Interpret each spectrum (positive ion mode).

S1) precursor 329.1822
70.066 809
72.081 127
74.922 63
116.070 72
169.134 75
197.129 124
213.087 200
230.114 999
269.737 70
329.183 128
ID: Tentatively Val-Pro-Asn, CC(C)C(N)C(=O)N1CCCC1C(=O)NC(CC(N)=O)C(=O)O or a related isomer (C14H24N4O5, [M+H]+). Confidence 0.52. It comes off at 1.9 min.
Fragment ions: 70.066: C4H8N+ | 72.081: C4H10N+ | 116.070: C5H10NO2+ | 169.134: C9H17N2O+ | 197.129: C10H17N2O2+ | 213.087: C9H13N2O4+ | 230.114: C9H16N3O4+ | 329.183: C14H25N4O5+ precursor
Possible structures for C14H24N4O5 [M+H]+ (probability): Val-Pro-Asn, CC(C)C(N)C(=O)N1CCCC1C(=O)NC(CC(N)=O)C(=O)O 36% | not listed 64%

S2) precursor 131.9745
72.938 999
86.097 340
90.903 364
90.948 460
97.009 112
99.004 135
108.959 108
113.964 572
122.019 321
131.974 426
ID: Reads as inorganic or metal-containing ion. Confidence 0.80. It comes off at 2.0 min.

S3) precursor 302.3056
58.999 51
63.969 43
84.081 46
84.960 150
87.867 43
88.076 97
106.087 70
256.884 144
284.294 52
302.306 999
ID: Ion formula C18H40NO2+; adduct and structure open. It comes off at 2.2 min.

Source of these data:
Acquired on: Q Exactive
Run type: blank
Data set: Cheese culture extracts 20190516
